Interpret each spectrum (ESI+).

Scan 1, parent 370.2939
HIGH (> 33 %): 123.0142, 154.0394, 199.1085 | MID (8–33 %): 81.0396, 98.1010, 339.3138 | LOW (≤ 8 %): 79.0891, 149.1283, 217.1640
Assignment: Tentative composition C21H40NO4+. A better scan would help confirm this. Some main peaks are unassigned, so the spectrum may be mixed. Retention time: 305 s.

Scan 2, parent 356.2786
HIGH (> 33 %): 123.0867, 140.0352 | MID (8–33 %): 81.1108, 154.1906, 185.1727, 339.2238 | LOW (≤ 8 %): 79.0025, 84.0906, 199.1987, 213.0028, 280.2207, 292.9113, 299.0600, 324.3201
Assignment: Tentative composition C20H38NO4+. A better scan would help confirm this. Some main peaks are unassigned, so the spectrum may be mixed. Retention time: 210 s.

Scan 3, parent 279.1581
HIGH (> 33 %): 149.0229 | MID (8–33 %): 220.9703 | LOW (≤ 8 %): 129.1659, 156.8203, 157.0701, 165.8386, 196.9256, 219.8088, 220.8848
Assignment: Likely formula C16H22O4 ([M+H]+, ion C16H23O4+). Retention time: 300 s.
Ranked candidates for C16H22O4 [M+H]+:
Dibutyl phthalate, CCCCOC(=O)c1ccccc1C(=O)OCCCC: 30%
Diisobutyl phthalate, CC(C)COC(=O)c1ccccc1C(=O)OCC(C)C: 11%
MEHP, CCCCC(CC)COC(=O)c1ccccc1C(=O)O: 8%
Octyl hydrogen phthalate, CCCCCCCCOC(=O)c1ccccc1C(=O)O: 5%
not listed: 46%
Annotated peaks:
149.0229: C8H5O3+ (loss of C8H18O)

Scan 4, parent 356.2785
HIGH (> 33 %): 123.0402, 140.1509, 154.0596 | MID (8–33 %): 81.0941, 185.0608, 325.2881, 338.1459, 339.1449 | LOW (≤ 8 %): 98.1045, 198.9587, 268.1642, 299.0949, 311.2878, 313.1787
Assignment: Tentative composition C20H38NO4+. Some main peaks are unassigned, so the spectrum may be mixed. Retention time: 222 s.

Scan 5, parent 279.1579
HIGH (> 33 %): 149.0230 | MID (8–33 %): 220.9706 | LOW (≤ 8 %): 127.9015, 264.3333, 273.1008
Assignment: Likely formula C16H22O4 ([M+H]+, ion C16H23O4+). Retention time: 356 s.
Ranked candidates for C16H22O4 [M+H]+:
Dibutyl phthalate, CCCCOC(=O)c1ccccc1C(=O)OCCCC: 26%
Octyl hydrogen phthalate, CCCCCCCCOC(=O)c1ccccc1C(=O)O: 7%
Diisobutyl phthalate, CC(C)COC(=O)c1ccccc1C(=O)OCC(C)C: 7%
not listed: 60%
Annotated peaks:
149.0230: C8H5O3+ (loss of C8H18O)

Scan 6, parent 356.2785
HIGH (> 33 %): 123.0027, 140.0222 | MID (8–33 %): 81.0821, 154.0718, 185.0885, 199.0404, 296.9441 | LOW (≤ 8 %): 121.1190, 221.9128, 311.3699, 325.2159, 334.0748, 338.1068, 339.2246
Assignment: Composition C20H38NO4+; not identified further. A better scan would help confirm this. Some main peaks are unassigned, so the spectrum may be mixed. Retention time: 272 s.

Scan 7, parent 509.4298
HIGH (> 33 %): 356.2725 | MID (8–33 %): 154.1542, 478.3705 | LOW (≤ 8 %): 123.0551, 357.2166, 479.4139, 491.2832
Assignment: Tentative composition C30H57N2O4+. Retention time: 228 s.

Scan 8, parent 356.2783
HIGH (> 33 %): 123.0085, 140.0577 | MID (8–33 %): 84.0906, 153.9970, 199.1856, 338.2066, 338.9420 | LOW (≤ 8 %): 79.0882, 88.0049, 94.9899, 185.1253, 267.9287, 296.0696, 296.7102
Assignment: Tentative composition C20H38NO4+. A better scan would help confirm this. Some main peaks are unassigned, so the spectrum may be mixed. Retention time: 283 s.

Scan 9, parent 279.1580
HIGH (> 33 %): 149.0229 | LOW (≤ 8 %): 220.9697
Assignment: Likely formula C16H22O4 ([M+H]+, ion C16H23O4+). Likely class: Benzene and substituted derivatives. Retention time: 377 s.
Ranked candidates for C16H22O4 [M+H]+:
Diisobutyl phthalate, CC(C)COC(=O)c1ccccc1C(=O)OCC(C)C: 21%
Dibutyl phthalate, CCCCOC(=O)c1ccccc1C(=O)OCCCC: 7%
Octyl hydrogen phthalate, CCCCCCCCOC(=O)c1ccccc1C(=O)O: 6%
not listed: 66%
Annotated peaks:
149.0229: C8H5O3+ (loss of C8H18O)

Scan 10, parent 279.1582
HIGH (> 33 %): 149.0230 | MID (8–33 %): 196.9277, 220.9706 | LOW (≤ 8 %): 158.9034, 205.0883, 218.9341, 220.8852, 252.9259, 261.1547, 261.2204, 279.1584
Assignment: Likely formula C16H22O4 ([M+H]+, ion C16H23O4+). Retention time: 215 s.
Ranked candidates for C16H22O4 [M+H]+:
Dibutyl phthalate, CCCCOC(=O)c1ccccc1C(=O)OCCCC: 30%
Diisobutyl phthalate, CC(C)COC(=O)c1ccccc1C(=O)OCC(C)C: 11%
MEHP, CCCCC(CC)COC(=O)c1ccccc1C(=O)O: 8%
Octyl hydrogen phthalate, CCCCCCCCOC(=O)c1ccccc1C(=O)O: 5%
not listed: 46%
Annotated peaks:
149.0230: C8H5O3+ (loss of C8H18O)
279.1584: C16H23O4+ precursor

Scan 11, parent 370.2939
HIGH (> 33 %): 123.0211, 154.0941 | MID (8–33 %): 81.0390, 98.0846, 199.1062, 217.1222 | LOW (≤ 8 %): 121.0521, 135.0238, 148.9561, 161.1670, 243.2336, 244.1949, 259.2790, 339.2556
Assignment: Tentative composition C21H40NO4+. A better scan would help confirm this. Some main peaks are unassigned, so the spectrum may be mixed. Retention time: 372 s.

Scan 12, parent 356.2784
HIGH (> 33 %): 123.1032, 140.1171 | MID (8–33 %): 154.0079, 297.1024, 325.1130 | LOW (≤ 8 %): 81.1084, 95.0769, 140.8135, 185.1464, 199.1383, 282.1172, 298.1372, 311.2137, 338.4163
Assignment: Composition C20H38NO4+; not identified further. A better scan would help confirm this. Retention time: 247 s.

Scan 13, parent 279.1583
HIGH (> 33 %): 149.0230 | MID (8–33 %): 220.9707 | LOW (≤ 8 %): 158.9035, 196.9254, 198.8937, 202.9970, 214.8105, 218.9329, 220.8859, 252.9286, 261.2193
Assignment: Likely formula C16H22O4 ([M+H]+, ion C16H23O4+). A better scan would help confirm this. Retention time: 228 s.
Annotated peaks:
149.0230: C8H5O3+ (loss of C8H18O)

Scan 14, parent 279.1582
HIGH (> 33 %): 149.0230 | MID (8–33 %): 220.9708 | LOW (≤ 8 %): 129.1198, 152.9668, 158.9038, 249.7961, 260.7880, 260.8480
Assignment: Likely formula C16H22O4 ([M+H]+, ion C16H23O4+). Likely class: Benzene and substituted derivatives. Retention time: 253 s.
Ranked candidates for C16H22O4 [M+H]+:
Dibutyl phthalate, CCCCOC(=O)c1ccccc1C(=O)OCCCC: 30%
Diisobutyl phthalate, CC(C)COC(=O)c1ccccc1C(=O)OCC(C)C: 11%
MEHP, CCCCC(CC)COC(=O)c1ccccc1C(=O)O: 8%
Octyl hydrogen phthalate, CCCCCCCCOC(=O)c1ccccc1C(=O)O: 5%
not listed: 46%
Annotated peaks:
149.0230: C8H5O3+ (loss of C8H18O)

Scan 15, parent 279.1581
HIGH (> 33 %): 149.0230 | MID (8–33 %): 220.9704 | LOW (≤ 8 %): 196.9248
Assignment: Likely formula C16H22O4 ([M+H]+, ion C16H23O4+). Retention time: 345 s.
Ranked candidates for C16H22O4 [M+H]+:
Diisobutyl phthalate, CC(C)COC(=O)c1ccccc1C(=O)OCC(C)C: 26%
Octyl hydrogen phthalate, CCCCCCCCOC(=O)c1ccccc1C(=O)O: 6%
Dibutyl phthalate, CCCCOC(=O)c1ccccc1C(=O)OCCCC: 6%
not listed: 62%
Annotated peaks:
149.0230: C8H5O3+ (loss of C8H18O)

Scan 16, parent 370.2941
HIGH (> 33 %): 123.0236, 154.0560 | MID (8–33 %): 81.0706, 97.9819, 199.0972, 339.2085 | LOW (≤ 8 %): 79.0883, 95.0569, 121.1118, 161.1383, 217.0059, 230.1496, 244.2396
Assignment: Tentative composition C21H40NO4+. Retention time: 209 s.

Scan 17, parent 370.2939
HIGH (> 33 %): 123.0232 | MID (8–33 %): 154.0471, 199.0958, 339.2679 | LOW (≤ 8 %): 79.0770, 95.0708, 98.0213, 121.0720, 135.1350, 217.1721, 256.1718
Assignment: Tentative composition C21H40NO4+. A better scan would help confirm this. Retention time: 383 s.

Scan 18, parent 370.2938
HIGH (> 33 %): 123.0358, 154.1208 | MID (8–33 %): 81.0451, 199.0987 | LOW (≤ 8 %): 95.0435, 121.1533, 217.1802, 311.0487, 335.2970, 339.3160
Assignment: Tentative composition C21H40NO4+. A better scan would help confirm this. Retention time: 361 s.

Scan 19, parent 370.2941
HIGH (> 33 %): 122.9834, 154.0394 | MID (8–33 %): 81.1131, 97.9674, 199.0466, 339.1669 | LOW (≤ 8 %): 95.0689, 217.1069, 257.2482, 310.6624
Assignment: Tentative composition C21H40NO4+. A better scan would help confirm this. Some main peaks are unassigned, so the spectrum may be mixed. Retention time: 234 s.

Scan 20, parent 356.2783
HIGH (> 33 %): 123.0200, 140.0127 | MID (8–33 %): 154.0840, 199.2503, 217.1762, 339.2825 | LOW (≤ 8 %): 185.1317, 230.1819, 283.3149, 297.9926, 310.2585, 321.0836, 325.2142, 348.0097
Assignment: Tentative composition C20H38NO4+. A better scan would help confirm this. Retention time: 351 s.

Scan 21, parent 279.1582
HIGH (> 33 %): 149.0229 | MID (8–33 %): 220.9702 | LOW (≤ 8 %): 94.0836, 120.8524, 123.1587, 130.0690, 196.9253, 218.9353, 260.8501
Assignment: Likely formula C16H22O4 ([M+H]+, ion C16H23O4+). Likely class: Benzene and substituted derivatives. Retention time: 265 s.
Ranked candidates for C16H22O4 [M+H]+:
Dibutyl phthalate, CCCCOC(=O)c1ccccc1C(=O)OCCCC: 30%
Diisobutyl phthalate, CC(C)COC(=O)c1ccccc1C(=O)OCC(C)C: 11%
MEHP, CCCCC(CC)COC(=O)c1ccccc1C(=O)O: 8%
Octyl hydrogen phthalate, CCCCCCCCOC(=O)c1ccccc1C(=O)O: 5%
not listed: 46%
Annotated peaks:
149.0229: C8H5O3+ (loss of C8H18O)

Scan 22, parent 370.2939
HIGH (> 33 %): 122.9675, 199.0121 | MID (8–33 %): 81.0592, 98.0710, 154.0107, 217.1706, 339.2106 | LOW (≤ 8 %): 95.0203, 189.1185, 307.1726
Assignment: Tentative composition C21H40NO4+. A better scan would help confirm this. Some main peaks are unassigned, so the spectrum may be mixed. Retention time: 316 s.

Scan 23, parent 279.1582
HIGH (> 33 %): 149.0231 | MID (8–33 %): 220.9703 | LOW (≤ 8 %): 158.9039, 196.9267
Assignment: Likely formula C16H22O4 ([M+H]+, ion C16H23O4+). Retention time: 334 s.
Ranked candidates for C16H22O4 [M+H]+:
Dibutyl phthalate, CCCCOC(=O)c1ccccc1C(=O)OCCCC: 30%
Diisobutyl phthalate, CC(C)COC(=O)c1ccccc1C(=O)OCC(C)C: 11%
MEHP, CCCCC(CC)COC(=O)c1ccccc1C(=O)O: 8%
Octyl hydrogen phthalate, CCCCCCCCOC(=O)c1ccccc1C(=O)O: 5%
not listed: 46%
Annotated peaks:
149.0231: C8H5O3+ (loss of C8H18O)

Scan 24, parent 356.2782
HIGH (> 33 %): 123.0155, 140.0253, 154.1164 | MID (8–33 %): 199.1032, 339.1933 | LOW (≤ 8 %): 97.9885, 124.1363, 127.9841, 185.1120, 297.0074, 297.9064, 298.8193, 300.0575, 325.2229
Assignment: Tentative composition C20H38NO4+. A better scan would help confirm this. Retention time: 329 s.

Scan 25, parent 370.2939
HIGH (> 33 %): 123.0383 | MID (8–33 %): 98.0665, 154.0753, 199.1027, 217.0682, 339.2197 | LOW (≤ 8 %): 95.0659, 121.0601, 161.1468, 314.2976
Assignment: Tentative composition C21H40NO4+. A better scan would help confirm this. Some main peaks are unassigned, so the spectrum may be mixed. Retention time: 294 s.

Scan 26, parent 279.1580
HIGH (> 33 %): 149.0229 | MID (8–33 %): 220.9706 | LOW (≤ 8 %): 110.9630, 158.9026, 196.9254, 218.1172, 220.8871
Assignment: Likely formula C16H22O4 ([M+H]+, ion C16H23O4+). Retention time: 288 s.
Ranked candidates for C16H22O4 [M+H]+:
Dibutyl phthalate, CCCCOC(=O)c1ccccc1C(=O)OCCCC: 30%
Diisobutyl phthalate, CC(C)COC(=O)c1ccccc1C(=O)OCC(C)C: 11%
MEHP, CCCCC(CC)COC(=O)c1ccccc1C(=O)O: 8%
Octyl hydrogen phthalate, CCCCCCCCOC(=O)c1ccccc1C(=O)O: 5%
not listed: 46%
Annotated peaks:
149.0229: C8H5O3+ (loss of C8H18O)

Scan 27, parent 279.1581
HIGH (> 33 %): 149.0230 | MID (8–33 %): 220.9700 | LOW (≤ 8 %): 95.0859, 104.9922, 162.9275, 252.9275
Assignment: Likely formula C16H22O4 ([M+H]+, ion C16H23O4+). Likely class: Benzene and substituted derivatives. Retention time: 323 s.
Ranked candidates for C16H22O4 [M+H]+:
Dibutyl phthalate, CCCCOC(=O)c1ccccc1C(=O)OCCCC: 30%
Diisobutyl phthalate, CC(C)COC(=O)c1ccccc1C(=O)OCC(C)C: 11%
MEHP, CCCCC(CC)COC(=O)c1ccccc1C(=O)O: 8%
Octyl hydrogen phthalate, CCCCCCCCOC(=O)c1ccccc1C(=O)O: 5%
not listed: 46%
Annotated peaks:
149.0230: C8H5O3+ (loss of C8H18O)

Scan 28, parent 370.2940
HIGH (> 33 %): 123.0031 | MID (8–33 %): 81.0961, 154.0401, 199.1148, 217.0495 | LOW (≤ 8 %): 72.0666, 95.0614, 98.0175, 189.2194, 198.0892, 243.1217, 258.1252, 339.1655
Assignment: Tentative composition C21H40NO4+. A better scan would help confirm this. Retention time: 270 s.

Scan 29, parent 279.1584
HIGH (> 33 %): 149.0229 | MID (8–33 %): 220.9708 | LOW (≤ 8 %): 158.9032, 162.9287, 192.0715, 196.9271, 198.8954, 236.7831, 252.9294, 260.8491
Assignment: Likely formula C16H22O4 ([M+H]+, ion C16H23O4+). Retention time: 203 s.
Ranked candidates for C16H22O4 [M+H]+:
Dibutyl phthalate, CCCCOC(=O)c1ccccc1C(=O)OCCCC: 30%
Diisobutyl phthalate, CC(C)COC(=O)c1ccccc1C(=O)OCC(C)C: 11%
MEHP, CCCCC(CC)COC(=O)c1ccccc1C(=O)O: 8%
Octyl hydrogen phthalate, CCCCCCCCOC(=O)c1ccccc1C(=O)O: 5%
not listed: 46%
Annotated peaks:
149.0229: C8H5O3+ (loss of C8H18O)

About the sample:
Mass spectrometer: LTQ Velos ETD
Sample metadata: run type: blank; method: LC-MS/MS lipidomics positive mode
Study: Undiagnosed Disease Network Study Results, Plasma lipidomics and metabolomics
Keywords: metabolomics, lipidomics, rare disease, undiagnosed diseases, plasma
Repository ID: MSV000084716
